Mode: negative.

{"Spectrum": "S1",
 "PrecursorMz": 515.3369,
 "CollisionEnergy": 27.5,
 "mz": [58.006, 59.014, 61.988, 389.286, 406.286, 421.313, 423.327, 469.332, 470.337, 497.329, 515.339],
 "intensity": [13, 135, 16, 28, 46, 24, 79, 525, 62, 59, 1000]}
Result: Ion formula probably C31H47O6-.

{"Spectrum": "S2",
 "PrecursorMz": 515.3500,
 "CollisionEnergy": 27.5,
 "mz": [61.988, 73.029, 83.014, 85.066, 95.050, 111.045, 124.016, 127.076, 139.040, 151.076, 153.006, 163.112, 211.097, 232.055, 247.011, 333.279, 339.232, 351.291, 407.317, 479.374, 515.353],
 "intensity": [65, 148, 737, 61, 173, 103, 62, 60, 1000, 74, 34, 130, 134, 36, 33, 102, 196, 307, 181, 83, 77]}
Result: By mass alone: 139.040 C7H7O3-, 111.045 C6H7O2-, 95.050 C6H7O-, 85.066 C5H9O-, 83.014 C4H3O2-, 73.029 C3H5O2-.

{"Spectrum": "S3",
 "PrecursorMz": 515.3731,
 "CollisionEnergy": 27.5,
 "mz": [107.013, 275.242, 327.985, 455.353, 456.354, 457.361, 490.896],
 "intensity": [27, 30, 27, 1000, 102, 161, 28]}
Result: Formula candidates: C32H51O5- 0.13. Losses from the precursor: C2H4O2 to 455.353.

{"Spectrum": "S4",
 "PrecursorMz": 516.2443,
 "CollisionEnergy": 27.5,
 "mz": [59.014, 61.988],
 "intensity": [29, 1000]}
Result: Ion formula probably C24H38NO11-.

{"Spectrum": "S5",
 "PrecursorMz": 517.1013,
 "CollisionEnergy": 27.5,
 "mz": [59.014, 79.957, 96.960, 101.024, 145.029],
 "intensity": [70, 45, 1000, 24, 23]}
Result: Formula candidates: C21H25O13S- 0.19; C26H21N4O4S2- 0.10. By mass alone: 59.014 C2H3O2-.

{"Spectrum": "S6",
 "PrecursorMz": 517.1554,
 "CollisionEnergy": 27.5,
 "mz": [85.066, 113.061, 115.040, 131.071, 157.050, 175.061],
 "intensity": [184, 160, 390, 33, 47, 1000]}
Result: Ion formula probably C22H29O14-.
Peak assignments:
- 85.066 = C5H9O-
- 113.061 = C6H9O2-
- 115.040 = C5H7O3-
- 157.050 = C7H9O4-
- 175.061 = C7H11O5-

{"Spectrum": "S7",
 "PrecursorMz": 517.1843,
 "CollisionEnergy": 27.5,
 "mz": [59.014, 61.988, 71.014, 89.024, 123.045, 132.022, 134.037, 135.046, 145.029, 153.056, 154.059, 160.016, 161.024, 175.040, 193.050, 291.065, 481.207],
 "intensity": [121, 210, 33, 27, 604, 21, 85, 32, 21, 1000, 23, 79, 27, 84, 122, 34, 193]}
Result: By mass alone: 123.045 C7H7O2-, 59.014 C2H3O2-.

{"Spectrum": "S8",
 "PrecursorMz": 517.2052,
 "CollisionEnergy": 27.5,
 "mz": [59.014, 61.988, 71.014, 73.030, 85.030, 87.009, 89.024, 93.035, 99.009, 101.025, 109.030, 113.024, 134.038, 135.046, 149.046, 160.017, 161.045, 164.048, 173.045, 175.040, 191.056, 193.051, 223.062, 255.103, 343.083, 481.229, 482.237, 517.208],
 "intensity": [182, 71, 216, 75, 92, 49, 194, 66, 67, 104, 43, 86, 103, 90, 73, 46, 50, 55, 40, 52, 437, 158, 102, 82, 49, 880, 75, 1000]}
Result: Losses from the precursor: HCl to 481.229. By mass alone: 149.046 C5H9O5-, 113.024 C5H5O3-, 101.025 C4H5O3-, 99.009 C4H3O3-, 93.035 C6H5O-, 89.024 C3H5O3-, 87.009 C3H3O3-, 85.030 C4H5O2-, 73.030 C3H5O2-, 71.014 C3H3O2-, 59.014 C2H3O2-.

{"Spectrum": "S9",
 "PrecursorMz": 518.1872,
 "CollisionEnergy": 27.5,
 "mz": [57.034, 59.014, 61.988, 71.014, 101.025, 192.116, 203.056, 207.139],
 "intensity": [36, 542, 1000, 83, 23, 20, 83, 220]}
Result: Ion formula probably C22H32NO13-.
Peak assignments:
- 59.014 = C2H3O2-
- 71.014 = C3H3O2-
- 203.056 = C8H11O6-
- 207.139 = C13H19O2-

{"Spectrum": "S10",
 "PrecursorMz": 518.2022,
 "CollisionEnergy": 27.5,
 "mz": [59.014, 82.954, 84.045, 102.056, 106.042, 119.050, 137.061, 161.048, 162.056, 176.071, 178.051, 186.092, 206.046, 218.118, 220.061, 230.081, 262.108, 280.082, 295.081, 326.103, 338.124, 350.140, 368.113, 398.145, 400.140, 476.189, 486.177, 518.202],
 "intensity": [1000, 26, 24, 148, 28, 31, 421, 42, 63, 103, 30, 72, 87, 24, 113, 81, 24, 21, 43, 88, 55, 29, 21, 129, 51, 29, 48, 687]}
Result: By mass alone: 102.056 C4H8NO2-, 59.014 C2H3O2-.

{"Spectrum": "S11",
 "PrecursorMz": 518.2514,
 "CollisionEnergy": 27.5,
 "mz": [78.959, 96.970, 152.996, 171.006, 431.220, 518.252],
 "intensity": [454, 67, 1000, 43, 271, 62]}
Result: A weak lead: LPS 18:3, C24H42NO9P, [M-H]-.
Peak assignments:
- 78.959 = O3P-
- 96.970 = H2O4P-
- 152.996 = C3H6O5P-
- 171.006 = C3H8O6P-
- 518.252 = precursor

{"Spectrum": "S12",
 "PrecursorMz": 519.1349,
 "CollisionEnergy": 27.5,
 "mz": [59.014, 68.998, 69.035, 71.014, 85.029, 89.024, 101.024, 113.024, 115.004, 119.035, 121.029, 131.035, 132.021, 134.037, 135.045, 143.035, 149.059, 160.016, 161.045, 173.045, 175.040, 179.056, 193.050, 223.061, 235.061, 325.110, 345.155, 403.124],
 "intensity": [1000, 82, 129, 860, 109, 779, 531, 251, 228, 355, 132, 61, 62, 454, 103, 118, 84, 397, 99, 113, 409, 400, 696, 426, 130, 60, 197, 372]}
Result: By mass alone: 115.004 C4H3O4-, 113.024 C5H5O3-, 101.024 C4H5O3-, 89.024 C3H5O3-, 85.029 C4H5O2-, 71.014 C3H3O2-, 69.035 C4H5O-, 59.014 C2H3O2-.

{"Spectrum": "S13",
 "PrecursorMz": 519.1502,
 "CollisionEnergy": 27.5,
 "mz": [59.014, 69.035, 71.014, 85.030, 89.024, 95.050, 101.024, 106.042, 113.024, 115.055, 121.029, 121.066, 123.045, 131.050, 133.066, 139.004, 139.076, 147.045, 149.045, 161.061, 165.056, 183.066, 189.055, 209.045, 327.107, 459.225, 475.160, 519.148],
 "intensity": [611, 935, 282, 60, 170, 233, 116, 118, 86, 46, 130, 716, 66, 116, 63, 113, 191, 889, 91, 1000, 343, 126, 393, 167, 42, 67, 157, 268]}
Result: C25H27O12-; most likely C25H28O12 as [M-H]-. No structure assigned.
Candidates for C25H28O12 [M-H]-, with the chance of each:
- 0.14 6'-O-Cinnamoyl-8-epikingisidic acid, CC1OC(=O)CC2C(C(=O)O)=COC(OC3OC(COC(=O)C=Cc4ccccc4)C(O)C(O)C3O)C12
- 0.11 C=CC1C(OC2OC(COC(=O)C=Cc3ccccc3)C(O)C(O)C2O)OC=C(C(=O)O)C1CC(=O)O
- 0.08 Loniphenyruviridoside C, C=CC1C(OC2OC(CO)C(O)C(O)C2O)OC=C2C(=O)OC(C(=C(O)C(=O)O)c3ccccc3)CC21
- 0.07 Loniphenyruviridoside D, C=CC1C(OC2OC(CO)C(O)C(O)C2O)OC=C(C(=O)O)C1CC1OC(=O)C(O)=C1c1ccccc1
- 0.60 something else
Peak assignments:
- 59.014 = C2H3O2-
- 69.035 = C4H5O-
- 71.014 = C3H3O2-
- 85.030 = C4H5O2-
- 89.024 = C3H5O3-
- 95.050 = C6H7O-
- 101.024 = C4H5O3-
- 106.042 = C7H6O-•
- 113.024 = C5H5O3-
- 115.055 = C9H7-
- 121.029 = C7H5O2-
- 121.066 = C8H9O-
- 123.045 = C7H7O2-
- 131.050 = C9H7O-
- 133.066 = C9H9O-
- 139.076 = C8H11O2-
- 147.045 = C9H7O2-
- 149.045 = C5H9O5-
- 161.061 = C10H9O2-
- 165.056 = C9H9O3-
- 183.066 = C9H11O4-
- 189.055 = C11H9O3-
- 209.045 = C10H9O5-
- 519.148 = precursor

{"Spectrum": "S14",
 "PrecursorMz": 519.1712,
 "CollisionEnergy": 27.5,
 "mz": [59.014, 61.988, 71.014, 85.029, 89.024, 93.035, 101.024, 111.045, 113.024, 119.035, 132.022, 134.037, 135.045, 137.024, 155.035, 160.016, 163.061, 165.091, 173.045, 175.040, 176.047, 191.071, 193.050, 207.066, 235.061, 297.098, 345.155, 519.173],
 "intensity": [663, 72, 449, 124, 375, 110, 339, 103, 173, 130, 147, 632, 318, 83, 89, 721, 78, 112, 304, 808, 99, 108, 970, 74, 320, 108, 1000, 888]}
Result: C22H31O14-; most likely C22H32O14 as [M-H]-. No structure assigned. Likely class: Fatty Acyls.
Candidates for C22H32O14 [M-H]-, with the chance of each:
- 0.11 COc1cc(C=CC(=O)OCC2OC(OCC(O)C(O)C(O)C(O)CO)C(O)C(O)C2O)ccc1O (in silico)
- 0.89 something else
Peak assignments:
- 59.014 = C2H3O2-
- 71.014 = C3H3O2-
- 85.029 = C4H5O2-
- 89.024 = C3H5O3-
- 93.035 = C6H5O-
- 101.024 = C4H5O3-
- 111.045 = C6H7O2-
- 113.024 = C5H5O3-
- 119.035 = C4H7O4-
- 134.037 = C8H6O2-•
- 135.045 = C8H7O2-
- 137.024 = C7H5O3-
- 155.035 = C7H7O4-
- 163.061 = C6H11O5-
- 173.045 = C7H9O5-
- 175.040 = C10H7O3-
- 191.071 = C11H11O3-
- 193.050 = C10H9O4-
- 519.173 = precursor

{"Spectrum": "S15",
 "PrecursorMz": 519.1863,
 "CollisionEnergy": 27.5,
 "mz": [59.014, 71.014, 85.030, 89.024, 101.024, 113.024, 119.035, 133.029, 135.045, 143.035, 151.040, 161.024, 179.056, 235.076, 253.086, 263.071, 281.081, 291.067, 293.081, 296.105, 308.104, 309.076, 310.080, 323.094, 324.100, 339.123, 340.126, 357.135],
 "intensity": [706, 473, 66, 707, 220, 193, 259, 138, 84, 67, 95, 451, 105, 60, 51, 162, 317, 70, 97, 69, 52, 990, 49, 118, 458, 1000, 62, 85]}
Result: C26H31O11-; most likely C26H32O11 as [M-H]-. No structure assigned.
Peak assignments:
- 59.014 = C2H3O2-
- 71.014 = C3H3O2-
- 85.030 = C4H5O2-
- 89.024 = C3H5O3-
- 101.024 = C4H5O3-
- 113.024 = C5H5O3-
- 119.035 = C4H7O4-
- 133.029 = C8H5O2-
- 135.045 = C8H7O2-
- 143.035 = C6H7O4-
- 151.040 = C8H7O3-
- 161.024 = C9H5O3-
- 179.056 = C6H11O6-
- 323.094 = C19H15O5-
- 357.135 = C20H21O6-

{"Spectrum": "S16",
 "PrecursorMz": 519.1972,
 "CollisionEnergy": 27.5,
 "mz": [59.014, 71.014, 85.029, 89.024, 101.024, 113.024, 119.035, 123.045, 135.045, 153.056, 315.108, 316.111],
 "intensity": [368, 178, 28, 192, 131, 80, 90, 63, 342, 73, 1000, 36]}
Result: By mass alone: 123.045 C7H7O2-, 101.024 C4H5O3-, 89.024 C3H5O3-, 71.014 C3H3O2-, 59.014 C2H3O2-.

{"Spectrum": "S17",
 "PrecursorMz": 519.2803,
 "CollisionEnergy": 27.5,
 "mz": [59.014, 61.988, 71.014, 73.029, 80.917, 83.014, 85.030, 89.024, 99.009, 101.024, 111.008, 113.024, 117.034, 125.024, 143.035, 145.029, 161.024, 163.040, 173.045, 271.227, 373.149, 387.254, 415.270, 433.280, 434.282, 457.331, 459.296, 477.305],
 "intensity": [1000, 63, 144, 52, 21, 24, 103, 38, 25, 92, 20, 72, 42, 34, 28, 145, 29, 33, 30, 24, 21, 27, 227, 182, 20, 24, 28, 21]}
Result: Losses from the precursor: C3H2O3 to 433.280. By mass alone: 113.024 C5H5O3-, 101.024 C4H5O3-, 85.030 C4H5O2-, 73.029 C3H5O2-, 71.014 C3H3O2-, 59.014 C2H3O2-.

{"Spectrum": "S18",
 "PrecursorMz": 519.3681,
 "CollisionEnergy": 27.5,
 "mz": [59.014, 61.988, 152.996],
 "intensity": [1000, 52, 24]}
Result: Ion formula probably C31H51O6-.
Peak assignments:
- 59.014 = C2H3O2-

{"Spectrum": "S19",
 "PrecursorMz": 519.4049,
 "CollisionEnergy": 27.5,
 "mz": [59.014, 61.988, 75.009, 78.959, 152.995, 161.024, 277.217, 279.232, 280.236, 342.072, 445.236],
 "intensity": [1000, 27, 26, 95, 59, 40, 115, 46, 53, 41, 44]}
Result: Formula candidates: C32H55O5- 0.60. If C32H55O5-: fragments: 277.217 C18H29O2-, 161.024 C9H5O3-, 59.014 C2H3O2-.

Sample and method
Organism listed for the study: Osmanthus fragrans
Acquired on: Q Exactive
Project: Reference metabolome of Osmanthus fragrans, several tissues, redundant spectra removed
